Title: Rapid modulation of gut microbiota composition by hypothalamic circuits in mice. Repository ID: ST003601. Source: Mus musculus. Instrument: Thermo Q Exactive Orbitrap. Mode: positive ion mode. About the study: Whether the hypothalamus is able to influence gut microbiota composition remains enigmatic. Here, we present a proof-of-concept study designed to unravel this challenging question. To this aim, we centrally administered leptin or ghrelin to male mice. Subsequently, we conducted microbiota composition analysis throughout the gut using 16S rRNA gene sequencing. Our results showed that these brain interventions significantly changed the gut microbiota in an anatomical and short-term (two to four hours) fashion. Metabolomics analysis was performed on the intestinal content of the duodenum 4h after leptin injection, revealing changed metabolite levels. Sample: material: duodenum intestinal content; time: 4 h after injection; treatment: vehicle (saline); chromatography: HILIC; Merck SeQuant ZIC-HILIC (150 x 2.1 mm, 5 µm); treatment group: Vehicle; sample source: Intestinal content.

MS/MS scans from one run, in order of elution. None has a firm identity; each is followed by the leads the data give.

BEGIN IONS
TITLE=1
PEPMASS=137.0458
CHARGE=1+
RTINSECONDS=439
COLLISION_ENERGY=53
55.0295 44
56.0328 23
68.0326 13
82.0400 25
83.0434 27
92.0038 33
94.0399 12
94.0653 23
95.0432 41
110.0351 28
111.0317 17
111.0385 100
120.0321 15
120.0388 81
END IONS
Ion C5H5N4O+, likely [M+H]+ of C5H4N4O; structure open. Much of the strong signal is not assigned to this ion.

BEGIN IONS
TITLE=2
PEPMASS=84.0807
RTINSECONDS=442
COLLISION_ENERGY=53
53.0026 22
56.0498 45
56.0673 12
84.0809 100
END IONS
Ion C5H10N+, likely [M+H]+ of C5H9N; structure open. (p = 0.77) The spectrum may be mixed.
Possible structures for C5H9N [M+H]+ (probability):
Pentanenitrile, CCCCC#N 17%
not listed 83%
Assigned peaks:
56.0498 C3H6N+
84.0809 C5H10N+ (precursor)

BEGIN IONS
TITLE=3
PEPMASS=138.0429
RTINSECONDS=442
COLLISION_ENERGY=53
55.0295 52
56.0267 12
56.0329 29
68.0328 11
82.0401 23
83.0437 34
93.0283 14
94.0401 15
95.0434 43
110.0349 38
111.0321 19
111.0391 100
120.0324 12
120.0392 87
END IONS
By mass alone: 110.0349 C4H4N3O+, 94.0401 C4H4N3+, 82.0401 C3H4N3+, 55.0295 C2H3N2+. The spectrum may be mixed.

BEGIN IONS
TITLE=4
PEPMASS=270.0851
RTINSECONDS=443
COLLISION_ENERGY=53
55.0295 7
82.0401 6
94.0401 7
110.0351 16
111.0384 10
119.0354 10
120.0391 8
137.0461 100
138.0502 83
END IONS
By mass alone: 137.0461 C5H5N4O+, 119.0354 C5H3N4+, 110.0351 C4H4N3O+, 94.0401 C4H4N3+, 82.0401 C3H4N3+, 55.0295 C2H3N2+. The spectrum may be mixed.

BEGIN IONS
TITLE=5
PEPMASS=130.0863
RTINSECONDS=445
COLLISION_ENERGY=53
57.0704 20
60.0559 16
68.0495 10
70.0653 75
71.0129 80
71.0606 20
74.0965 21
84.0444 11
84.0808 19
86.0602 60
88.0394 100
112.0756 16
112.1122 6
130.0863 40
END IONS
Ion C6H12NO2+, likely [M+H]+ of C6H11NO2; structure open. (p = 0.86) The spectrum may be mixed.
Possible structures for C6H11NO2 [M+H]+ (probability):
2-imino-4-methylpentanoic acid, CC(C)CC(=N)C(=O)O 4%
3-oxo-N-propan-2-ylpropanamide, CC(C)NC(=O)CC=O 4%
3-(propylamino)prop-2-enoic acid, CCCNC=CC(=O)O 4%
not listed 88%
Assigned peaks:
57.0704 C4H9+
68.0495 C4H6N+
70.0653 C4H8N+
71.0129 C3H3O2+
74.0965 C4H12N+
84.0444 C4H6NO+
84.0808 C5H10N+
86.0602 C4H8NO+
88.0394 C3H6NO2+
112.0756 C6H10NO+
130.0863 C6H12NO2+ (precursor)

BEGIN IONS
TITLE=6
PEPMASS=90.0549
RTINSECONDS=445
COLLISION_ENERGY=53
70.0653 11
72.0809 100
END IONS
The ion is C3H8NO2+. Much of the strong signal is not assigned to this ion. The spectrum may be mixed.

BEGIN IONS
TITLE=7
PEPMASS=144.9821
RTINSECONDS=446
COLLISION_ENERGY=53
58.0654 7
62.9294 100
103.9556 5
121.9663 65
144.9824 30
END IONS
Likely inorganic or metal-containing ion. (p = 0.80)

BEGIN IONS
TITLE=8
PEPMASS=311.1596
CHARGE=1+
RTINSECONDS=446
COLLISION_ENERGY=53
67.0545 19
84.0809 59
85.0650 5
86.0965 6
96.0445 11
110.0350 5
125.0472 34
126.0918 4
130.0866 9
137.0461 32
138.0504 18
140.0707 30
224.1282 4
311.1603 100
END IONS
Ion C15H23N2O5+, likely [M+H]+ of C15H22N2O5; structure open. Class: Carboxylic acids and derivatives. This scan alone may not settle the call. (p = 0.85).
Assigned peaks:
67.0545 C5H7+
84.0809 C5H10N+
85.0650 C5H9O+
86.0965 C5H12N+
96.0445 C5H6NO+
125.0472 C6H7NO2+•
126.0918 C7H12NO+
130.0866 C6H12NO2+
140.0707 C7H10NO2+
224.1282 C12H18NO3+
311.1603 C15H23N2O5+ (precursor)

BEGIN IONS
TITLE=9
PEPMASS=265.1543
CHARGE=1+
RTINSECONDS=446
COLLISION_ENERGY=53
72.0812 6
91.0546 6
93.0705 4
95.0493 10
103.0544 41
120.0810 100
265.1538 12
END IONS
Likely Phenylalanylvaline, CC(C)C(NC(=O)C(N)Cc1ccccc1)C(=O)O or a close isomer (C14H20N2O3, [M+H]+). Class: Carboxylic acids and derivatives. (p = 0.77).
Possible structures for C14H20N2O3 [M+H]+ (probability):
Phenylalanylvaline, CC(C)C(NC(=O)C(N)Cc1ccccc1)C(=O)O 77%
not listed 23%
Assigned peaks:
72.0812 C4H10N+
91.0546 C7H7+
93.0705 C7H9+
95.0493 C6H7O+
103.0544 C8H7+
120.0810 C8H10N+
265.1538 C14H21N2O3+ (precursor)

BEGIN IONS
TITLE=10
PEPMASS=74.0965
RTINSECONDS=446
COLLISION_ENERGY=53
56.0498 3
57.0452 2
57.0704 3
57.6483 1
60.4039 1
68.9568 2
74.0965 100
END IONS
The ion is C4H12N+.

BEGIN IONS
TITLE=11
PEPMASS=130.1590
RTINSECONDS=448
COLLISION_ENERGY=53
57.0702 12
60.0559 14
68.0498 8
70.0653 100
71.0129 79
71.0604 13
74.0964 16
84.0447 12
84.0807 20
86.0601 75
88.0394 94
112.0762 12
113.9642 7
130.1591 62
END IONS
The ion is C8H20N+. Much of the strong signal is not assigned to this ion. The spectrum may be mixed.

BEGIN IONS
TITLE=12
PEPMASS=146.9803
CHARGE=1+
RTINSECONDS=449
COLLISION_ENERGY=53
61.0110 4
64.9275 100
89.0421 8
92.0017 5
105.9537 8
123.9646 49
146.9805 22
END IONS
Likely inorganic or metal-containing ion. (p = 0.80)

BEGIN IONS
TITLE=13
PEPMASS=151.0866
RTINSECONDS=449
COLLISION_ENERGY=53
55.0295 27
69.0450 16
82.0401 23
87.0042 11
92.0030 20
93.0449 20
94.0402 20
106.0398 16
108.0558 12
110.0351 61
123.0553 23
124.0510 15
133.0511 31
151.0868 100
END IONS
Best ion formula, uncertain: C8H11N2O+. The spectrum may be mixed.

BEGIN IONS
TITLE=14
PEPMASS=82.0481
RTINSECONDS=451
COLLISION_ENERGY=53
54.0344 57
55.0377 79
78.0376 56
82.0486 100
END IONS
The ion is C4H5N2+. What was isolated is the M+1 isotope of that ion.

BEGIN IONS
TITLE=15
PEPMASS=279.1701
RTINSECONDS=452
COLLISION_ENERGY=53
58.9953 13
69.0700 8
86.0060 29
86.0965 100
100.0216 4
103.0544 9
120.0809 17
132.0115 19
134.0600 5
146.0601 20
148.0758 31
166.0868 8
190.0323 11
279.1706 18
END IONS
Tentatively H-Leu-Phe-OH, CC(C)CC(N)C(=O)NC(Cc1ccccc1)C(=O)O or a related isomer (C15H22N2O3, [M+H]+). Class: Carboxylic acids and derivatives. This scan alone may not settle the call. (p = 0.69).
Possible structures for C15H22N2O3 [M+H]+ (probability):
H-Leu-Phe-OH, CC(C)CC(N)C(=O)NC(Cc1ccccc1)C(=O)O 47%
H-Ile-Phe, CCC(C)C(N)C(=O)NC(Cc1ccccc1)C(=O)O 6%
not listed 47%
Assigned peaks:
69.0700 C5H9+
86.0965 C5H12N+
103.0544 C8H7+
120.0809 C8H10N+
134.0600 C8H8NO+
146.0601 C9H8NO+
148.0758 C9H10NO+
166.0868 C9H12NO2+
279.1706 C15H23N2O3+ (precursor)

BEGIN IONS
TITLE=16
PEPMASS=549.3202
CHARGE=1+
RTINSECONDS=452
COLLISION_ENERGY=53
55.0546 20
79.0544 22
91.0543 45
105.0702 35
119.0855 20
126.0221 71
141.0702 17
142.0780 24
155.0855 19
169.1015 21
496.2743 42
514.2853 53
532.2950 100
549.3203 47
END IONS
Best ion formula, uncertain: C26H49N2O8S+. This spectrum alone may not be enough to confirm it. (p = 0.71).
Assigned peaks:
55.0546 C4H7+
79.0544 C6H7+
91.0543 C7H7+
105.0702 C8H9+
119.0855 C9H11+
126.0221 C2H8NO3S+
141.0702 C11H9+
142.0780 C11H10+•
155.0855 C12H11+
169.1015 C13H13+
496.2743 C26H42NO6S+
514.2853 C26H44NO7S+
532.2950 C26H46NO8S+
549.3203 C26H49N2O8S+ (precursor)

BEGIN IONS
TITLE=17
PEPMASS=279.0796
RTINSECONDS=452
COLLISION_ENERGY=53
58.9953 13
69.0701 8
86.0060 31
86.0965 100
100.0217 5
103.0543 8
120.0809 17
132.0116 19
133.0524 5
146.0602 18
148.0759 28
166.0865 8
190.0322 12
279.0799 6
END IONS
The ion is C13H15N2O3S+. Class: Carboxylic acids and derivatives. (p = 0.92) The spectrum may be mixed.
Assigned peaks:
58.9953 C2H3S+
69.0701 C5H9+
86.0060 C3H4NS+
100.0217 C4H6NS+
103.0543 C8H7+
120.0809 C8H10N+
132.0116 C4H6NO2S+
146.0602 C9H8NO+
148.0759 C9H10NO+
166.0865 C9H12NO2+
190.0322 C10H8NOS+
279.0799 C13H15N2O3S+ (precursor)

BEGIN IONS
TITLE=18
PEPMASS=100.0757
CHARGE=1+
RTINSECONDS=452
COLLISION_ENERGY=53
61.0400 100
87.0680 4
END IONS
Best ion formula, uncertain: C5H10NO+. Much of the strong signal is not assigned to this ion.

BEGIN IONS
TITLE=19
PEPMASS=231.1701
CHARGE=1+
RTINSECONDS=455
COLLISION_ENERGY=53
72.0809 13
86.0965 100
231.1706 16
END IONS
Tentatively H-Ile-Val-OH, CCC(C)C(N)C(=O)NC(C(=O)O)C(C)C or a related isomer (C11H22N2O3, [M+H]+). Class: Carboxylic acids and derivatives. (p = 0.52).
Possible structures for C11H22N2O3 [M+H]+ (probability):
H-Ile-Val-OH, CCC(C)C(N)C(=O)NC(C(=O)O)C(C)C 52%
Leucylvaline, CC(C)CC(N)C(=O)NC(C(=O)O)C(C)C 6%
not listed 42%
Assigned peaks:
72.0809 C4H10N+
86.0965 C5H12N+
231.1706 C11H23N2O3+ (precursor)

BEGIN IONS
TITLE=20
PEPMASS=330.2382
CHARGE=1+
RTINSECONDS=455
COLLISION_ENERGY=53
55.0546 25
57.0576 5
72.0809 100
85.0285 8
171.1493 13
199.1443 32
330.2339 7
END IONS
Tentatively Val-Val-Ile, CCC(C)C(NC(=O)C(NC(=O)C(N)C(C)C)C(C)C)C(=O)O or a related isomer (C16H31N3O4, [M+H]+). (p = 0.52).
Possible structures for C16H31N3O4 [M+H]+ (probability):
Val-Val-Ile, CCC(C)C(NC(=O)C(NC(=O)C(N)C(C)C)C(C)C)C(=O)O 21%
Val-Ile-Val, CCC(C)C(NC(=O)C(N)C(C)C)C(=O)NC(C(=O)O)C(C)C 13%
not listed 66%
Assigned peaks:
55.0546 C4H7+
72.0809 C4H10N+
85.0285 C4H5O2+
171.1493 C9H19N2O+
199.1443 C10H19N2O2+

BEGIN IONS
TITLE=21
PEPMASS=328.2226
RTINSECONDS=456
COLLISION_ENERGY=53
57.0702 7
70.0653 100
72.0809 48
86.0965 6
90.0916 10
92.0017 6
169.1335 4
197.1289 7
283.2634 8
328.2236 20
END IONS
Ion C16H30N3O4+, likely [M+H]+ of C16H29N3O4; structure open. This scan alone may not settle the call. (p = 0.82).
Assigned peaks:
57.0702 C4H9+
70.0653 C4H8N+
72.0809 C4H10N+
86.0965 C5H12N+
90.0916 C4H12NO+
169.1335 C9H17N2O+
197.1289 C10H17N2O2+
328.2236 C16H30N3O4+ (precursor)

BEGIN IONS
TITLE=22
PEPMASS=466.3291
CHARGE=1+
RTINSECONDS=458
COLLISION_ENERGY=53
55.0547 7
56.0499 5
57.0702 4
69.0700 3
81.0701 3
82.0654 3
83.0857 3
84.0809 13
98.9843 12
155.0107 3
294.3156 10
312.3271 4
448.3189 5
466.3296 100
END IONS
Probably LPE O-18:1, C23H48NO6P, as [M+H]+. (p = 0.80).
Assigned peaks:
55.0547 C4H7+
56.0499 C3H6N+
57.0702 C4H9+
69.0700 C5H9+
81.0701 C6H9+
82.0654 C5H8N+
83.0857 C6H11+
84.0809 C5H10N+
98.9843 H4O4P+
155.0107 C3H8O5P+
294.3156 C20H40N+
312.3271 C20H42NO+
448.3189 C23H47NO5P+
466.3296 C23H49NO6P+ (precursor)

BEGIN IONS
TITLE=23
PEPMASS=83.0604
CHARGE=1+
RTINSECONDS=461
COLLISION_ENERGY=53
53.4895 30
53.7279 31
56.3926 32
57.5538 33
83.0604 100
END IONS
The ion is C4H7N2+. This scan alone may not settle the call. Much of the strong signal is not assigned to this ion.

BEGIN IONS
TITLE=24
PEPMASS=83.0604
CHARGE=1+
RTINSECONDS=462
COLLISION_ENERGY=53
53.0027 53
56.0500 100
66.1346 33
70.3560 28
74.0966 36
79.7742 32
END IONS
Ion C4H7N2+, likely [M+H]+ of C4H6N2; structure open. Much of the strong signal is not assigned to this ion.

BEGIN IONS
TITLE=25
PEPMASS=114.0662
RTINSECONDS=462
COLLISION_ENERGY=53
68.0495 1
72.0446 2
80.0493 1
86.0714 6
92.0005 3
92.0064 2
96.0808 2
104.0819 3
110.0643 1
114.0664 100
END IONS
The ion is C4H8N3O+. This scan alone may not settle the call.

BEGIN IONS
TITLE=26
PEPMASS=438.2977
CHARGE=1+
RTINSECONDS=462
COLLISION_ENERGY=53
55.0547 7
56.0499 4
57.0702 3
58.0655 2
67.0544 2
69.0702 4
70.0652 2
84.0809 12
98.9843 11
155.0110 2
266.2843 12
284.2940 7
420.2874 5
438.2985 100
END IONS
A weak lead: LPE O-16:1, C21H44NO6P, [M+H]+. (p = 0.80).
Assigned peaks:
55.0547 C4H7+
56.0499 C3H6N+
57.0702 C4H9+
58.0655 C3H8N+
67.0544 C5H7+
69.0702 C5H9+
70.0652 C4H8N+
84.0809 C5H10N+
98.9843 H4O4P+
155.0110 C3H8O5P+
266.2843 C18H36N+
420.2874 C21H43NO5P+
438.2985 C21H45NO6P+ (precursor)

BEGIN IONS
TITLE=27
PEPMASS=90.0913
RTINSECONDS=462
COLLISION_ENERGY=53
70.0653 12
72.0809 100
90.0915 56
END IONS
Likely Dimethylethanolamine, CN(C)CCO (C4H11NO, [M+H]+). Class: Organonitrogen compounds. (p = 0.77).
Possible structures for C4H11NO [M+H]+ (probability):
Dimethylethanolamine, CN(C)CCO 77%
not listed 23%
Assigned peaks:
72.0809 C4H10N+
90.0915 C4H12NO+ (precursor)

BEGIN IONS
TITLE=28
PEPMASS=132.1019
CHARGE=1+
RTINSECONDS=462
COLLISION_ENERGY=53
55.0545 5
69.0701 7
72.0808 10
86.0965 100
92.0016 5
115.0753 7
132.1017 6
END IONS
Tentatively Leucine, CC(C)CC(N)C(=O)O or a related isomer (C6H13NO2, [M+H]+). Class: Carboxylic acids and derivatives. (p = 0.54).
Possible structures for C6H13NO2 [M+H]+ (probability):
Leucine, CC(C)CC(N)C(=O)O 28%
Isoleucine, CCC(C)C(N)C(=O)O 9%
not listed 63%
Assigned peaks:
55.0545 C4H7+
69.0701 C5H9+
72.0808 C4H10N+
86.0965 C5H12N+
115.0753 C6H11O2+
132.1017 C6H14NO2+ (precursor)

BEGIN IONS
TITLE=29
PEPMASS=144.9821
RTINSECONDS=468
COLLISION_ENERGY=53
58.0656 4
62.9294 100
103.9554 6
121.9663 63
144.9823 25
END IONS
Likely inorganic or metal-containing ion. (p = 0.80)
